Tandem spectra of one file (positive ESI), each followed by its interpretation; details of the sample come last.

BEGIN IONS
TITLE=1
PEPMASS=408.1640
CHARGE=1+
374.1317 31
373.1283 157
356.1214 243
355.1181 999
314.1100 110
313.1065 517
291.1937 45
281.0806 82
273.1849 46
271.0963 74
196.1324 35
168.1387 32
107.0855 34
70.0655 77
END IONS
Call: Tentatively COc1cc(CCC(=O)O)cc(-c2cc(CCC(=O)O)cc(OC)c2O)c1O (C20H22O8, [M+NH4]+). Class: Phenylpropanoic acids. Elutes at 182 s.
Peaks: 271.0963 C16H15O4+; 273.1849 C18H25O2+; 281.0806 C17H13O4+; 313.1065 C18H17O5+ (C2H9NO3 lost); 355.1181 C20H19O6+ (2 H2O + NH3 lost); 373.1283 C20H21O7+ (H2O + NH3 lost)
Possible structures for C20H22O8 [M+NH4]+ (probability): COc1cc(CCC(=O)O)cc(-c2cc(CCC(=O)O)cc(OC)c2O)c1O (62%); not listed (38%)

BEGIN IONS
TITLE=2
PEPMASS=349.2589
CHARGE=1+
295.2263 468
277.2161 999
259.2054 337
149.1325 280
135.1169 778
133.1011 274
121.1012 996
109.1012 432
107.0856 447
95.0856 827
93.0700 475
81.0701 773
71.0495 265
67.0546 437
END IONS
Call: Small ions: 149.1325 C11H17+, 135.1169 C10H15+, 133.1011 C10H13+, 121.1012 C9H13+, 109.1012 C8H13+, 107.0856 C8H11+, 95.0856 C7H11+, 93.0700 C7H9+, 81.0701 C6H9+, 71.0495 C4H7O+, 67.0546 C5H7+. Elutes at 182 s.

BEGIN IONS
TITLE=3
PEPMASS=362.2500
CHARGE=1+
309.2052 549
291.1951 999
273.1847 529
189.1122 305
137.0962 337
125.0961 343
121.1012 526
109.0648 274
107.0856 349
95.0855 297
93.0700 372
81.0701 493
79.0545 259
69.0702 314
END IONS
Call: Small ions: 137.0962 C9H13O+, 125.0961 C8H13O+, 121.1012 C9H13+, 109.0648 C7H9O+, 107.0856 C8H11+, 95.0855 C7H11+, 93.0700 C7H9+, 81.0701 C6H9+, 79.0545 C6H7+, 69.0702 C5H9+. Elutes at 183 s.

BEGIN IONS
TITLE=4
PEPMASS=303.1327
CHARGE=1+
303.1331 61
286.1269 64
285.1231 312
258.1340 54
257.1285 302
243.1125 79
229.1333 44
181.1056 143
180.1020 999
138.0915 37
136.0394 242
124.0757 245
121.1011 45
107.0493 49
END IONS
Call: Ion C16H19N2O4+, likely [M+H]+ of C16H18N2O4; structure open. Elutes at 184 s.
Peaks: 107.0493 C7H7O+; 121.1011 C9H13+; 124.0757 C7H10NO+; 136.0394 C7H6NO2+; 180.1020 C10H14NO2+; 229.1333 C14H17N2O+ (C2H2O3 lost); 243.1125 C14H15N2O2+ (C2H4O2 lost); 257.1285 C15H17N2O2+ (CH2O2 lost); 285.1231 C16H17N2O3+ (H2O lost); 303.1331 C16H19N2O4+ (precursor)
Possible structures for C16H18N2O4 [M+H]+ (probability): C=CC1=C(C)C(=CC2=C(C)C(CCC(=O)O)C(=O)N2)NC1=O (17%); not listed (83%)

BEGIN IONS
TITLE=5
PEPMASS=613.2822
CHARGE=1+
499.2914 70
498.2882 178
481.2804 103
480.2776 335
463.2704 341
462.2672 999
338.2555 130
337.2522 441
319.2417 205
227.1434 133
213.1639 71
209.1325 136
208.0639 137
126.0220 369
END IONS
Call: [M+NH4]+ of C26H45NO10S2; a weak lead is 3-Sulfocholyltaurine, CC(CCC(=O)NCCS(=O)(=O)O)C1CCC2C3C(O)CC4CC(OS(=O)(=O)O)CCC4(C)C3CC(O)C12C or something close to it. Class: Steroids and steroid derivatives. Elutes at 184 s.
Peaks: 126.0220 C2H8NO3S+; 208.0639 C7H14NO4S+; 213.1639 C16H21+; 227.1434 C16H19O+
Possible structures for C26H45NO10S2 [M+NH4]+ (probability): 3-Sulfocholyltaurine, CC(CCC(=O)NCCS(=O)(=O)O)C1CCC2C3C(O)CC4CC(OS(=O)(=O)O)CCC4(C)C3CC(O)C12C (28%); CC(CCC(=O)NCCS(=O)(=O)O)C1CCC2C3C(OS(=O)(=O)O)CC4CC(O)CCC4(C)C3CC(O)C12C (14%); CC(CCC(=O)NCCS(=O)(=O)O)C1CCC2C3C(O)CC4CC(O)CCC4(C)C3CC(OS(=O)(=O)O)C12C (in silico) (3%); not listed (55%)

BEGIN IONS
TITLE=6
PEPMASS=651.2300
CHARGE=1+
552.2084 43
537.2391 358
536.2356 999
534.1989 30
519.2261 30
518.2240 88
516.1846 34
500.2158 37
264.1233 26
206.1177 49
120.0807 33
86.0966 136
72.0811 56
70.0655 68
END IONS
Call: Small ions: 86.0966 C5H12N+, 72.0811 C4H10N+, 70.0655 C4H8N+. Elutes at 185 s.

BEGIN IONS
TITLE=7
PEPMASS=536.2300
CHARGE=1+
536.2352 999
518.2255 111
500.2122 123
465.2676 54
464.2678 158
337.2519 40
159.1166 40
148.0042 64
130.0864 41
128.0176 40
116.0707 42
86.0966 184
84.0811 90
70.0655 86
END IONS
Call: Small ions: 159.1166 C12H15+, 130.0864 C6H12NO2+, 116.0707 C5H10NO2+, 86.0966 C5H12N+, 84.0811 C5H10N+, 70.0655 C4H8N+. Elutes at 186 s.

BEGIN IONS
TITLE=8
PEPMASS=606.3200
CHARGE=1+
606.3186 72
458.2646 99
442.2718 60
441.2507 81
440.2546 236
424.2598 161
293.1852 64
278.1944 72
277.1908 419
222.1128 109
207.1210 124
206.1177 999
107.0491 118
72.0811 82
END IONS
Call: Small ions: 72.0811 C4H10N+. Elutes at 186 s.

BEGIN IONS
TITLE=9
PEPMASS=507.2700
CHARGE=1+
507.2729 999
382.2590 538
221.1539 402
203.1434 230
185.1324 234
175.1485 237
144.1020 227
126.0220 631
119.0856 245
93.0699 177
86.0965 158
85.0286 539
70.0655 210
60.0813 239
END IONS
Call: Ion C23H43N2O8S+, likely [M+H]+ of C23H42N2O8S; structure open. Elutes at 188 s.
Peaks: 60.0813 C3H10N+; 70.0655 C4H8N+; 85.0286 C4H5O2+; 86.0965 C5H12N+; 93.0699 C7H9+; 119.0856 C9H11+; 126.0220 C2H8NO3S+; 144.1020 C7H14NO2+; 175.1485 C13H19+; 185.1324 C14H17+; 203.1434 C14H19O+; 221.1539 C14H21O2+; 382.2590 C21H36NO5+; 507.2729 C23H43N2O8S+ (precursor)
Possible structures for C23H42N2O8S [M+H]+ (probability): C[N+](C)(C)CC(CC(=O)[O-])OC(=O)CCCCCCCC=CCCCC(=O)NCCS(=O)(=O)O (in silico) (11%); not listed (89%)

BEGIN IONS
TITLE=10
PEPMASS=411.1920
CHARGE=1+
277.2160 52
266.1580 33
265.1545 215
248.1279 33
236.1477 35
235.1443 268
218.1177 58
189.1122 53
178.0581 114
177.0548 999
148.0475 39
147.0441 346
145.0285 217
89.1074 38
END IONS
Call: Likely COc1cc(C=CC(=O)NCCCCNC(=O)C=Cc2ccc(O)cc2)ccc1O (C23H26N2O5, [M+H]+). Class: Cinnamic acids and derivatives. Elutes at 189 s.
Peaks: 145.0285 C9H5O2+; 147.0441 C9H7O2+ coumaroyl acylium; 177.0548 C10H9O3+ feruloyl acylium; 189.1122 C9H17O4+; 218.1177 C13H16NO2+ (piece *CCCCNC(=O)C=Cc1ccc(O)cc1); 235.1443 C13H19N2O2+ (piece *NCCCCNC(=O)C=Cc1ccc(O)cc1); 265.1545 C14H21N2O3+
Possible structures for C23H26N2O5 [M+H]+ (probability): COc1cc(C=CC(=O)NCCCCNC(=O)C=Cc2ccc(O)cc2)ccc1O (72%); Coumaroyl feruloylputrescine, COc1cc(C=CC(=O)N(CCCCN)C(=O)C=Cc2ccc(O)cc2)ccc1O (4%); not listed (24%)

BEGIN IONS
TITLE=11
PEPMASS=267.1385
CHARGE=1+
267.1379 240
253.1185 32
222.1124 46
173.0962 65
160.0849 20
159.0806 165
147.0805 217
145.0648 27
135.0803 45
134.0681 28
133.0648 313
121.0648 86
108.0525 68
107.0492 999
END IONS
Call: Ion C18H19O2+, likely [M+H]+ of C18H18O2; structure open. Elutes at 189 s.
Peaks: 107.0492 C7H7O+; 121.0648 C8H9O+; 133.0648 C9H9O+; 135.0803 C9H11O+; 147.0805 C10H11O+; 159.0806 C11H11O+; 173.0962 C12H13O+ (C6H6O lost); 267.1379 C18H19O2+ (precursor)
Possible structures for C18H18O2 [M+H]+ (probability): 4b,5,6,10b,11,12-hexahydrochrysene-2,8-diol, Oc1ccc2c(c1)CCC1c3ccc(O)cc3CCC21 (8%); Oc1ccc2c(c1)CCC1(C2)Cc2ccc(O)cc2C1 (5%); Oc1ccc2c(c1)CC1(CC2)Cc2ccc(O)cc2C1 (4%); not listed (83%)

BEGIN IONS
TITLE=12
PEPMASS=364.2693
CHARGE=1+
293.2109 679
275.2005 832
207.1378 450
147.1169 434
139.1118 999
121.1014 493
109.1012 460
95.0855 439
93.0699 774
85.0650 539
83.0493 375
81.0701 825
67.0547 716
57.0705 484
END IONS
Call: Tentatively the lipid FA 18:1;O4 (C18H34O6, [M+NH4]+). Elutes at 191 s.
Peaks: 57.0705 C4H9+; 67.0547 C5H7+; 81.0701 C6H9+; 83.0493 C5H7O+; 85.0650 C5H9O+; 93.0699 C7H9+; 95.0855 C7H11+; 109.1012 C8H13+; 121.1014 C9H13+; 139.1118 C9H15O+; 147.1169 C11H15+; 275.2005 C18H27O2+ (H11NO4 lost); 293.2109 C18H29O3+ (H9NO3 lost)

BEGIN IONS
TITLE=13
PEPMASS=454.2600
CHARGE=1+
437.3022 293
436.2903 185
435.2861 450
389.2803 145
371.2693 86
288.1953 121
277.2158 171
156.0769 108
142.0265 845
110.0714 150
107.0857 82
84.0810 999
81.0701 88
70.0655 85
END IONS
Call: Small ions: 107.0857 C8H11+, 84.0810 C5H10N+, 81.0701 C6H9+, 70.0655 C4H8N+. Elutes at 192 s.

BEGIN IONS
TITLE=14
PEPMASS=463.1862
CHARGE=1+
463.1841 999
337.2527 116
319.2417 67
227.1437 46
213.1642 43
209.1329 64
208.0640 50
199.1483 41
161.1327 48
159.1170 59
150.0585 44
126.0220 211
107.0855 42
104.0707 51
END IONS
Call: Small ions: 161.1327 C12H17+, 159.1170 C12H15+, 107.0855 C8H11+, 104.0707 C4H10NO2+. Elutes at 192 s.

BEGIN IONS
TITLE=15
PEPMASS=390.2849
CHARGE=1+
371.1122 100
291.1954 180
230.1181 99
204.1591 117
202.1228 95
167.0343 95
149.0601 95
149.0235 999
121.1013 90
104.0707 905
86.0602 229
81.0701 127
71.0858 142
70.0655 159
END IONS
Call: Small ions: 121.1013 C9H13+, 104.0707 C4H10NO2+, 86.0602 C4H8NO+, 81.0701 C6H9+, 71.0858 C5H11+, 70.0655 C4H8N+. Elutes at 192 s.

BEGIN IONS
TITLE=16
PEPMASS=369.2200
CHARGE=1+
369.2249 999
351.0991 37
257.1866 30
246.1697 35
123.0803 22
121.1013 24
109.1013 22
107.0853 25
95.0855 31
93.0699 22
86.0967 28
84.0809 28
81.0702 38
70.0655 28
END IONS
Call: Small ions: 121.1013 C9H13+, 109.1013 C8H13+, 107.0853 C8H11+, 95.0855 C7H11+, 93.0699 C7H9+, 86.0967 C5H12N+, 84.0809 C5H10N+, 81.0702 C6H9+, 70.0655 C4H8N+. Elutes at 193 s.

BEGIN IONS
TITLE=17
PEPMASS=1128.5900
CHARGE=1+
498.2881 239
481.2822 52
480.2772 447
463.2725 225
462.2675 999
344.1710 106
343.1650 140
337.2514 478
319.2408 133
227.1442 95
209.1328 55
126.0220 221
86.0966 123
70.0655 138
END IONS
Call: Small ions: 86.0966 C5H12N+, 70.0655 C4H8N+. Elutes at 193 s.

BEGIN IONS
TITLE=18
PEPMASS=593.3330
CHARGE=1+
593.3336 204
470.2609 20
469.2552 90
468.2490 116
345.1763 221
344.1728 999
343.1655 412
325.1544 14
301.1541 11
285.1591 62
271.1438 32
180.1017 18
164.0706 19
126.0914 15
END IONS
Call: Ion C33H45N4O6+, likely [M+H]+ of C33H44N4O6; structure open. Class: Tetrapyrroles and derivatives. Elutes at 194 s.
Peaks: 285.1591 C17H21N2O2+; 343.1655 C19H23N2O4+; 344.1728 C19H24N2O4+•; 468.2490 C26H34N3O5+; 593.3336 C33H45N4O6+ (precursor)
Possible structures for C33H44N4O6 [M+H]+ (probability): CCC1=C(C)C(Cc2[nH]c(C=C3N=C(CC4NC(=O)C(C)C4CC)C(C)=C3CCC(=O)O)c(CCC(=O)O)c2C)NC1=O (in silico) (16%); not listed (84%)

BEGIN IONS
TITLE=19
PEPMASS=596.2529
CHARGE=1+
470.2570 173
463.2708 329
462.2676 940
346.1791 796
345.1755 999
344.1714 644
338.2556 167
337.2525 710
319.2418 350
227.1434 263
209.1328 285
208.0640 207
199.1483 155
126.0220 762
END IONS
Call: [M+H]+ of C26H45NO10S2; a weak lead is 3-Sulfocholyltaurine, CC(CCC(=O)NCCS(=O)(=O)O)C1CCC2C3C(O)CC4CC(OS(=O)(=O)O)CCC4(C)C3CC(O)C12C or something close to it. Class: Steroids and steroid derivatives. Elutes at 194 s.
Peaks: 126.0220 C2H8NO3S+; 199.1483 C15H19+; 208.0640 C7H14NO4S+; 209.1328 C16H17+; 227.1434 C16H19O+; 319.2418 C24H31+; 337.2525 C24H33O+; 345.1755 C13H29O10+; 462.2676 C22H40NO9+; 470.2570 C24H40NO6S+
Possible structures for C26H45NO10S2 [M+H]+ (probability): 3-Sulfocholyltaurine, CC(CCC(=O)NCCS(=O)(=O)O)C1CCC2C3C(O)CC4CC(OS(=O)(=O)O)CCC4(C)C3CC(O)C12C (14%); CC(CCC(=O)NCCS(=O)(=O)O)C1CCC2C3C(OS(=O)(=O)O)CC4CC(O)CCC4(C)C3CC(O)C12C (6%); CC(CCC(=O)NCCS(=O)(=O)O)C1CCC2C3C(OS(=O)(=O)O)C(O)C4CC(O)CCC4(C)C3CCC12C (3%); not listed (77%)

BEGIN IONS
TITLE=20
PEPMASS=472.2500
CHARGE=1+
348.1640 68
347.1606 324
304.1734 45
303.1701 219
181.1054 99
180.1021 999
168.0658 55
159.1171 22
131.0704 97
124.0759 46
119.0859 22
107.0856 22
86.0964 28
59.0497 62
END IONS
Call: Small ions: 168.0658 C8H10NO3+, 131.0704 C6H11O3+, 59.0497 C3H7O+. Elutes at 195 s.

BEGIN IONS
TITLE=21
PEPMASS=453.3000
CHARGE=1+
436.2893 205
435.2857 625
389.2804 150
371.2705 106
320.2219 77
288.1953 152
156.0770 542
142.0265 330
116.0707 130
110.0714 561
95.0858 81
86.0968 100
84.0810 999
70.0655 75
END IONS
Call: Small ions: 116.0707 C5H10NO2+, 110.0714 C5H8N3+, 95.0858 C7H11+, 86.0968 C5H12N+, 84.0810 C5H10N+, 70.0655 C4H8N+. Elutes at 195 s.

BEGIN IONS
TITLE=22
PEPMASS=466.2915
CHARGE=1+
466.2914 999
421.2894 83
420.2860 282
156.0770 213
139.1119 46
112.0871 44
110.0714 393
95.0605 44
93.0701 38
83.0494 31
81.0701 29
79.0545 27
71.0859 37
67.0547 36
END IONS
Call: Best ion formula, uncertain: C24H40N3O6+. Elutes at 196 s.
Peaks: 67.0547 C5H7+; 71.0859 C5H11+; 79.0545 C6H7+; 81.0701 C6H9+; 83.0494 C5H7O+; 93.0701 C7H9+; 95.0605 C5H7N2+; 110.0714 C5H8N3+; 112.0871 C5H10N3+; 139.1119 C9H15O+; 156.0770 C6H10N3O2+; 420.2860 C23H38N3O4+ (CH2O2 lost); 466.2914 C24H40N3O6+ (precursor)

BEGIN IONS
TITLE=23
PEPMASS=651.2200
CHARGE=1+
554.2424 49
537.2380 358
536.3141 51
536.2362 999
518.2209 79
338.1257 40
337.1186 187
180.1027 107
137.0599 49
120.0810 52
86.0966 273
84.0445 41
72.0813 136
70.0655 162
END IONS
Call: Small ions: 120.0810 C8H10N+, 86.0966 C5H12N+, 72.0813 C4H10N+, 70.0655 C4H8N+. Elutes at 196 s.

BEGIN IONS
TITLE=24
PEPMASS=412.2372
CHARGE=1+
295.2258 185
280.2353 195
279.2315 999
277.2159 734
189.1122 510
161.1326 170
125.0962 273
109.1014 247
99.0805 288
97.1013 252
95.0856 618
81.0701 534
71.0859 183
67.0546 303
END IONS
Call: Ion C18H38NO7S+, likely [M+NH4]+ of C18H34O7S; structure open. Elutes at 197 s.
Peaks: 67.0546 C5H7+; 71.0859 C5H11+; 81.0701 C6H9+; 95.0856 C7H11+; 97.1013 C7H13+; 99.0805 C6H11O+; 109.1014 C8H13+; 125.0962 C8H13O+; 161.1326 C12H17+; 189.1122 C9H17O4+

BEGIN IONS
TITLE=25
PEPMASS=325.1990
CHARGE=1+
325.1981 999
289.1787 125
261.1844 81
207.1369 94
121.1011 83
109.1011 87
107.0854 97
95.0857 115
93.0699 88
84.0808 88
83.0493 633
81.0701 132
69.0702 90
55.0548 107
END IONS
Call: Losses from the precursor: 2 H2O to 289.1787, CH2O2 + H2O to 261.1844. Small ions: 121.1011 C9H13+, 109.1011 C8H13+, 107.0854 C8H11+, 95.0857 C7H11+, 93.0699 C7H9+, 84.0808 C5H10N+, 83.0493 C5H7O+, 81.0701 C6H9+, 69.0702 C5H9+, 55.0548 C4H7+. Elutes at 197 s.

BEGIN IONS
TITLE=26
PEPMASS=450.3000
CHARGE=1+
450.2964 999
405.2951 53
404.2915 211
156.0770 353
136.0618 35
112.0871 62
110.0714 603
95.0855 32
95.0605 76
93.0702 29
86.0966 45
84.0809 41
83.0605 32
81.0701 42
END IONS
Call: Small ions: 136.0618 C5H6N5+, 110.0714 C5H8N3+, 95.0855 C7H11+, 95.0605 C5H7N2+, 86.0966 C5H12N+, 84.0809 C5H10N+, 83.0605 C4H7N2+, 81.0701 C6H9+. Elutes at 198 s.

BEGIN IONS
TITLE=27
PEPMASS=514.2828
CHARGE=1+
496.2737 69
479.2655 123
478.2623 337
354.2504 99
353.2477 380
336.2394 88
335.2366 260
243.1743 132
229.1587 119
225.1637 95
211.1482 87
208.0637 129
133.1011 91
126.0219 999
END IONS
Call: Tentatively 7-oxo-taurodeoxycholate, CC(CCC(=O)NCCS(=O)(=O)O)C1CCC2C3C(=O)CC4CC(O)CCC4(C)C3CC(O)C12C (C26H43NO7S, [M+H]+). Class: Steroids and steroid derivatives. Elutes at 198 s.
Peaks: 126.0219 C2H8NO3S+; 133.1011 C10H13+; 208.0637 C7H14NO4S+; 211.1482 C16H19+; 225.1637 C17H21+; 229.1587 C16H21O+; 243.1743 C17H23O+; 335.2366 C24H31O+; 353.2477 C24H33O2+; 478.2623 C26H40NO5S+ (2 H2O lost); 496.2737 C26H42NO6S+ (H2O lost)
Possible structures for C26H43NO7S [M+H]+ (probability): 7-oxo-taurodeoxycholate, CC(CCC(=O)NCCS(=O)(=O)O)C1CCC2C3C(=O)CC4CC(O)CCC4(C)C3CC(O)C12C (51%); not listed (49%)

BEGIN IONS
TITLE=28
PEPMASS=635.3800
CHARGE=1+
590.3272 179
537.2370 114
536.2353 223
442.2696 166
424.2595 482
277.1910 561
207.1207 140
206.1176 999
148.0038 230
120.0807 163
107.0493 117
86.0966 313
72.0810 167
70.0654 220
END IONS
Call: Small ions: 120.0807 C8H10N+, 107.0493 C7H7O+, 86.0966 C5H12N+, 72.0810 C4H10N+, 70.0654 C4H8N+. Elutes at 198 s.

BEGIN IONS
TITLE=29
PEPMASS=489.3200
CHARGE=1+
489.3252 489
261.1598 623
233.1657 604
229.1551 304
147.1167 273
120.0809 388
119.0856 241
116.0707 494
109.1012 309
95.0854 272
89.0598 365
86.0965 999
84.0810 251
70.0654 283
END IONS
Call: Small ions: 147.1167 C11H15+, 120.0809 C8H10N+, 119.0856 C9H11+, 116.0707 C5H10NO2+, 109.1012 C8H13+, 95.0854 C7H11+, 89.0598 C4H9O2+, 86.0965 C5H12N+, 84.0810 C5H10N+, 70.0654 C4H8N+. Elutes at 199 s.

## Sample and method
Species: Mus musculus
MS platform: Q Exactive
Preparation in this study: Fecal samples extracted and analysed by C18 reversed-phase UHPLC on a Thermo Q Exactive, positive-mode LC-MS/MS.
Strain: C57BL/6N
Time: day 4 of sleep disruption
Method: C18 RP UHPLC, Q Exactive, positive mode
Medium: regular chow diet
Latitude and longitude as deposited: 42.06 N, 87.67 W
Treatment: sleep disruption
Material: feces
Project: ONR MouseStudy
Repository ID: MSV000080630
